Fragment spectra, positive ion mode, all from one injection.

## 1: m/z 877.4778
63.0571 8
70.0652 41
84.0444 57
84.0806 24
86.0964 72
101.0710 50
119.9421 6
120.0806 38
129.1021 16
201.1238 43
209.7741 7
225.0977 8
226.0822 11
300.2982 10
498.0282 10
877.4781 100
By mass alone: 120.0806 C8H10N+, 101.0710 C4H9N2O+, 86.0964 C5H12N+, 84.0806 C5H10N+, 84.0444 C4H6NO+, 70.0652 C4H8N+. Possible markers: 120.0806 (phenylalanine immonium), 86.0964 (leucine or isoleucine immonium), 84.0806 (lysine or pipecolate immonium). Retention time: 4.2 min.

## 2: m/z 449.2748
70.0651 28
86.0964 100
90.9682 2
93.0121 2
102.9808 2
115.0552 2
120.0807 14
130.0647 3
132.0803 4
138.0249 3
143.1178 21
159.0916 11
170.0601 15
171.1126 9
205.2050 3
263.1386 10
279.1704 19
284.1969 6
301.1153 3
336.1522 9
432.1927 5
Likely formula C23H36N4O5 ([M+H]+, ion C23H37N4O5+). (p = 0.73). Retention time: 4.7 min.
Peak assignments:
- 284.1969 C14H26N3O3+
- 279.1704 C15H23N2O3+
- 263.1386 C14H19N2O3+
- 171.1126 C8H15N2O2+
- 170.0601 C11H8NO+
- 159.0916 C10H11N2+
- 143.1178 C7H15N2O+
- 120.0807 C8H10N+
- 86.0964 C5H12N+
- 70.0651 C4H8N+

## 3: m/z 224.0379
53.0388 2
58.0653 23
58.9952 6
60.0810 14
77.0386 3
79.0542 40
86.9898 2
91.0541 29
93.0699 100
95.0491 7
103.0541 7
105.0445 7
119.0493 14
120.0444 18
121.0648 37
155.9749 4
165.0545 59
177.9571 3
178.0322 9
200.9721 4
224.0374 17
[M+H]+ of C10H9NO3S; best candidate, uncertain: Dihydroaeruginoic acid, O=C(O)C1CSC(c2ccccc2O)=N1. This scan alone may not settle the call. (p = 0.50). Retention time: 5.3 min.
Peak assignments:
- 224.0374 C10H10NO3S+ (precursor)
- 178.0322 C9H8NOS+ (loss of CH2O2)
- 165.0545 C9H9O3+ (loss of CHNS)
- 121.0648 C8H9O+
- 120.0444 C7H6NO+
- 119.0493 C8H7O+
- 103.0541 C8H7+
- 95.0491 C6H7O+
- 93.0699 C7H9+
- 91.0541 C7H7+
- 79.0542 C6H7+
- 58.9952 C2H3S+
Candidates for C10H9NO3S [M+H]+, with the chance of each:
- Dihydroaeruginoic acid, O=C(O)C1CSC(c2ccccc2O)=N1, p=50%
- O=C(O)C1CN=C(c2ccc(O)cc2)S1, p=5%
- other, p=45%

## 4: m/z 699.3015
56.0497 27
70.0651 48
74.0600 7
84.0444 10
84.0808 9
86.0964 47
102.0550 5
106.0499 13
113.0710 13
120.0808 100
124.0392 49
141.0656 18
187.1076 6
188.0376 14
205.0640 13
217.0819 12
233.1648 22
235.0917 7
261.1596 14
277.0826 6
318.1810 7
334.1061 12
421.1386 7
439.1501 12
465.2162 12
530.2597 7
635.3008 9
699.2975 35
By mass alone: 141.0656 C6H9N2O2+, 124.0392 C6H6NO2+, 120.0808 C8H10N+, 113.0710 C5H9N2O+, 106.0499 C3H8NO3+, 102.0550 C4H8NO2+, 86.0964 C5H12N+, 84.0808 C5H10N+, 84.0444 C4H6NO+, 74.0600 C3H8NO+, 70.0651 C4H8N+, 56.0497 C3H6N+. Possible markers: 120.0808 (phenylalanine immonium), 86.0964 (leucine or isoleucine immonium), 70.0651 (proline immonium). Retention time: 3.7 min.

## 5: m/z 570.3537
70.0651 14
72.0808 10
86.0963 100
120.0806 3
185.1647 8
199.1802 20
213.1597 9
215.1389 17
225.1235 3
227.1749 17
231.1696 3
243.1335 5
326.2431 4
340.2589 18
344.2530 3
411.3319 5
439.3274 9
Tentative formulas, best first: C32H48N3O6+ 0.10. By mass alone: 86.0963 C5H12N+, 72.0808 C4H10N+, 70.0651 C4H8N+. Possible markers: 86.0963 (leucine or isoleucine immonium). Retention time: 5.1 min.

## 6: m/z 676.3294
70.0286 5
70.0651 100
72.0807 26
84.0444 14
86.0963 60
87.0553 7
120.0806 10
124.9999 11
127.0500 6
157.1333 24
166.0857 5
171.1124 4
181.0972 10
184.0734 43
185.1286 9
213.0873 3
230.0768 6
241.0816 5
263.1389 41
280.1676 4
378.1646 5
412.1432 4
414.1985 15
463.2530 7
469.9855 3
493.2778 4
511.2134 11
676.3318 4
By mass alone: 127.0500 C5H7N2O2+, 120.0806 C8H10N+, 87.0553 C3H7N2O+, 86.0963 C5H12N+, 84.0444 C4H6NO+, 72.0807 C4H10N+, 70.0651 C4H8N+. Possible markers: 70.0651 (proline immonium). Retention time: 4.2 min.

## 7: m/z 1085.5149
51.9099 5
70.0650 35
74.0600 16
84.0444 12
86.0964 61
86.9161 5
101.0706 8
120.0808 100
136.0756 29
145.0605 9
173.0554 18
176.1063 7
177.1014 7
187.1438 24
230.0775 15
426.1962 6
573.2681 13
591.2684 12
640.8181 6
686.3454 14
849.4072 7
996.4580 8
By mass alone: 173.0554 C6H9N2O4+, 145.0605 C5H9N2O3+, 136.0756 C8H10NO+, 120.0808 C8H10N+, 101.0706 C4H9N2O+, 86.0964 C5H12N+, 84.0444 C4H6NO+, 74.0600 C3H8NO+, 70.0650 C4H8N+. Possible markers: 136.0756 (tyrosine immonium), 120.0808 (phenylalanine immonium), 86.0964 (leucine or isoleucine immonium). Retention time: 4.4 min.

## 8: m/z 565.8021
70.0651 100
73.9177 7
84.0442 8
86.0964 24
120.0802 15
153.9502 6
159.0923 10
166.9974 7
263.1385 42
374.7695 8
By mass alone: 120.0802 C8H10N+, 86.0964 C5H12N+, 84.0442 C4H6NO+, 70.0651 C4H8N+. Possible markers: 86.0964 (leucine or isoleucine immonium), 70.0651 (proline immonium). Retention time: 4.5 min.

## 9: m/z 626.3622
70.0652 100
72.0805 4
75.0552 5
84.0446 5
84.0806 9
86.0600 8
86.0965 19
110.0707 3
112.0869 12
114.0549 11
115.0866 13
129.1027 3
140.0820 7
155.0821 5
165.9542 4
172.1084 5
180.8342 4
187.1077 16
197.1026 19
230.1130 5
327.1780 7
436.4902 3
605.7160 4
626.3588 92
By mass alone: 115.0866 C5H11N2O+, 114.0549 C5H8NO2+, 112.0869 C5H10N3+, 86.0965 C5H12N+, 86.0600 C4H8NO+, 84.0806 C5H10N+, 70.0652 C4H8N+. Possible markers: 86.0965 (leucine or isoleucine immonium), 70.0652 (proline immonium). Retention time: 3.7 min.

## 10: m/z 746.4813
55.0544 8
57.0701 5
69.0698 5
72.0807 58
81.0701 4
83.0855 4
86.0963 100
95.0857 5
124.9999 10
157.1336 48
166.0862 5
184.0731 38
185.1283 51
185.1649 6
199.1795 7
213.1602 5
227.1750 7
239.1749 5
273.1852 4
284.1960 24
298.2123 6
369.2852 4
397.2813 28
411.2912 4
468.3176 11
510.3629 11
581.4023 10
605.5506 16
By mass alone: 157.1336 C8H17N2O+, 95.0857 C7H11+, 86.0963 C5H12N+, 72.0807 C4H10N+, 55.0544 C4H7+. Retention time: 5.2 min.

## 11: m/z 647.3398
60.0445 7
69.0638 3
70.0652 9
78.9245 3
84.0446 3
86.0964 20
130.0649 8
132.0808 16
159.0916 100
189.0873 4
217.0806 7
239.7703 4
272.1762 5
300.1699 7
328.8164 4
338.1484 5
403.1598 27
Ion formula probably C31H47N6O9+. (p = 0.59). Retention time: 4.7 min.
Peak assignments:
- 403.1598 C19H23N4O6+
- 300.1699 C17H22N3O2+
- 272.1762 C16H22N3O+
- 159.0916 C10H11N2+
- 132.0808 C9H10N+
- 130.0649 C9H8N+
- 86.0964 C5H12N+
- 70.0652 C4H8N+
- 60.0445 C2H6NO+

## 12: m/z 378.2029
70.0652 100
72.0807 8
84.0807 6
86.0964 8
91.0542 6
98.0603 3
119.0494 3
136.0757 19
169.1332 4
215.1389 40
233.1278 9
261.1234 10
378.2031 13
[M+H]+ of C19H27N3O5; a weak lead is Tyr-Pro-Val, CC(C)C(NC(=O)C1CCCN1C(=O)C(N)Cc1ccc(O)cc1)C(=O)O or something close to it. (p = 0.69). Retention time: 3.5 min.
Peak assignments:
- 378.2031 C19H28N3O5+ (precursor)
- 261.1234 C14H17N2O3+
- 233.1278 C13H17N2O2+
- 215.1389 C10H19N2O3+
- 169.1332 C9H17N2O+
- 136.0757 C8H10NO+
- 91.0542 C7H7+
- 86.0964 C5H12N+
- 84.0807 C5H10N+
- 72.0807 C4H10N+
- 70.0652 C4H8N+
Candidates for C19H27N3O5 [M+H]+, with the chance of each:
- Tyr-Pro-Val, CC(C)C(NC(=O)C1CCCN1C(=O)C(N)Cc1ccc(O)cc1)C(=O)O, p=69%
- other, p=31%

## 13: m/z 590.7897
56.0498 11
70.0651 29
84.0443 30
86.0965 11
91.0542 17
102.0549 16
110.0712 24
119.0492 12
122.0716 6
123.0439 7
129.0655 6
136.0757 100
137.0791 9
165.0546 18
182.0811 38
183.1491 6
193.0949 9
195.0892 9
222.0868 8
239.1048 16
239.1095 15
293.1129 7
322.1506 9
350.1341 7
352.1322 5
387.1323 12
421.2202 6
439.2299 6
By mass alone: 136.0757 C8H10NO+, 129.0655 C5H9N2O2+, 110.0712 C5H8N3+, 102.0549 C4H8NO2+, 91.0542 C7H7+, 86.0965 C5H12N+, 84.0443 C4H6NO+, 70.0651 C4H8N+, 56.0498 C3H6N+. Possible markers: 136.0757 (tyrosine immonium), 110.0712 (histidine immonium), 91.0542 (benzyl or tropylium). Retention time: 3.9 min.

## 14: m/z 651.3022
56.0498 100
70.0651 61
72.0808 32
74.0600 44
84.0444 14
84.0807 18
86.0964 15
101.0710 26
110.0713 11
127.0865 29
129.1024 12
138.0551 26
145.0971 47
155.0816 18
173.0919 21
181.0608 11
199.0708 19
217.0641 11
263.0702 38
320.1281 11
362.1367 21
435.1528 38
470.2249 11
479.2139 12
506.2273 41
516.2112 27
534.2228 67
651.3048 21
By mass alone: 173.0919 C7H13N2O3+, 155.0816 C7H11N2O2+, 145.0971 C6H13N2O2+, 138.0551 C7H8NO2+, 129.1024 C6H13N2O+, 127.0865 C6H11N2O+, 101.0710 C4H9N2O+, 86.0964 C5H12N+, 84.0807 C5H10N+, 84.0444 C4H6NO+, 74.0600 C3H8NO+, 72.0808 C4H10N+, 70.0651 C4H8N+, 56.0498 C3H6N+. Possible markers: 84.0807 (lysine or pipecolate immonium), 70.0651 (proline immonium). Retention time: 3.5 min.

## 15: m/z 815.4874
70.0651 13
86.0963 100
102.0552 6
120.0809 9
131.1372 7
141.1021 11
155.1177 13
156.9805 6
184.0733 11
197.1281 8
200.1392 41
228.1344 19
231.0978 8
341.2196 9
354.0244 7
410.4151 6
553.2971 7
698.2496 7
By mass alone: 120.0809 C8H10N+, 102.0552 C4H8NO2+, 86.0963 C5H12N+, 70.0651 C4H8N+. Retention time: 4.9 min.

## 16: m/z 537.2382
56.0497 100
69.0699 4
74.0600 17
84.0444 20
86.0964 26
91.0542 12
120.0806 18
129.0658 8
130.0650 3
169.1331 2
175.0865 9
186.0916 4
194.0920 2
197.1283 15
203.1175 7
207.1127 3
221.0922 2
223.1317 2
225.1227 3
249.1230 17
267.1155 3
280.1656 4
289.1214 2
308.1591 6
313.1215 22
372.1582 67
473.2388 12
Likely formula C25H36N4O7S ([M+H]+, ion C25H37N4O7S+). Class: Polypeptides. (p = 0.81). Retention time: 4.6 min.
Peak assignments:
- 473.2388 C24H33N4O6+ (loss of CH4OS)
- 249.1230 C13H17N2O3+
- 203.1175 C12H15N2O+
- 197.1283 C10H17N2O2+
- 175.0865 C10H11N2O+
- 129.0658 C5H9N2O2+
- 120.0806 C8H10N+
- 91.0542 C7H7+
- 86.0964 C5H12N+
- 84.0444 C4H6NO+
- 74.0600 C3H8NO+
- 69.0699 C5H9+
- 56.0497 C3H6N+
Candidates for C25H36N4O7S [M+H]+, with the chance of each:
- CCC(C)C(NC(=O)C1CCC(=O)N1)C(=O)NC(CCS(C)=O)C(=O)NC(Cc1ccccc1)C(=O)O (in silico), p=15%
- CC(C)CC(NC(=O)C1CCC(=O)N1)C(=O)NC(CCS(C)=O)C(=O)NC(Cc1ccccc1)C(=O)O (in silico), p=7%
- other, p=78%

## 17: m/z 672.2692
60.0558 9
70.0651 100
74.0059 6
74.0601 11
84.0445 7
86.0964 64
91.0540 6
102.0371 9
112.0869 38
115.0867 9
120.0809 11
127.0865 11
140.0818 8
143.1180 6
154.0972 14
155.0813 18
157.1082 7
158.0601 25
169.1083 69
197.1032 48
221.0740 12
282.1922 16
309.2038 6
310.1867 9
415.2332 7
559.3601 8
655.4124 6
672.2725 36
By mass alone: 157.1082 C6H13N4O+, 154.0972 C7H12N3O+, 143.1180 C7H15N2O+, 140.0818 C6H10N3O+, 120.0809 C8H10N+, 115.0867 C5H11N2O+, 91.0540 C7H7+, 86.0964 C5H12N+, 84.0445 C4H6NO+, 74.0601 C3H8NO+, 70.0651 C4H8N+. Possible markers: 86.0964 (leucine or isoleucine immonium), 70.0651 (proline immonium). Retention time: 4.3 min.

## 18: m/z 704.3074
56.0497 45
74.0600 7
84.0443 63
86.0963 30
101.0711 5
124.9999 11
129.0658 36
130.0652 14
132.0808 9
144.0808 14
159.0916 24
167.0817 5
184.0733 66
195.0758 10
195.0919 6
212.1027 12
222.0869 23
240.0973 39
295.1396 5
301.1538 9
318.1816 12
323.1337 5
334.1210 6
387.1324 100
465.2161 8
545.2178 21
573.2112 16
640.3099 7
By mass alone: 159.0916 C10H11N2+, 144.0808 C10H10N+, 132.0808 C9H10N+, 130.0652 C9H8N+, 129.0658 C5H9N2O2+, 101.0711 C4H9N2O+, 86.0963 C5H12N+, 84.0443 C4H6NO+, 74.0600 C3H8NO+, 56.0497 C3H6N+. Possible markers: 159.0916 (tryptophan immonium), 84.0443 (glutamate or glutamine fragment). Retention time: 4.5 min.

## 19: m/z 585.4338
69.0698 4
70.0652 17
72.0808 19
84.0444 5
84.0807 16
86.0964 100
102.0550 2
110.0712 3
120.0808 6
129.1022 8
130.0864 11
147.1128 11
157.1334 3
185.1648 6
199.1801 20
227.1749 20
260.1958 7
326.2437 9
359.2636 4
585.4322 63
[M+H]+ of C29H56N6O6; a weak lead is CCC(C)C(N)C(=O)NC(CC(C)C)C(=O)NC(C(=O)NC(C(=O)NC(CCCCN)C(=O)O)C(C)CC)C(C)C or something close to it. (p = 0.50). Retention time: 3.8 min.
Peak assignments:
- 585.4322 C29H57N6O6+ (precursor)
- 326.2437 C17H32N3O3+
- 260.1958 C12H26N3O3+
- 227.1749 C12H23N2O2+
- 199.1801 C11H23N2O+
- 185.1648 C10H21N2O+
- 147.1128 C6H15N2O2+
- 130.0864 C6H12NO2+
- 129.1022 C6H13N2O+
- 120.0808 C8H10N+
- 86.0964 C5H12N+
- 84.0807 C5H10N+
- 84.0444 C4H6NO+
- 72.0808 C4H10N+
- 70.0652 C4H8N+
Candidates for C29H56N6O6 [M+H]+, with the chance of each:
- CCC(C)C(N)C(=O)NC(CC(C)C)C(=O)NC(C(=O)NC(C(=O)NC(CCCCN)C(=O)O)C(C)CC)C(C)C, p=7%
- CCC(C)C(N)C(=O)NC(C(=O)NC(CC(C)C)C(=O)NC(C(=O)NC(CCCCN)C(=O)O)C(C)C)C(C)CC (in silico), p=6%
- CCC(C)C(N)C(=O)NC(CC(C)C)C(=O)NC(C(=O)NC(CCCCN)C(=O)NC(C(=O)O)C(C)CC)C(C)C (in silico), p=5%
- other, p=82%

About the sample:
Source: Homo sapiens
MS platform: Q Exactive
Clinical group: cystic fibrosis
Treatment: before Trikafta
Dataset: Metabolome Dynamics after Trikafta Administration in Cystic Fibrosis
Tags: Cystic fibrosis, TRIKAFTA
Repository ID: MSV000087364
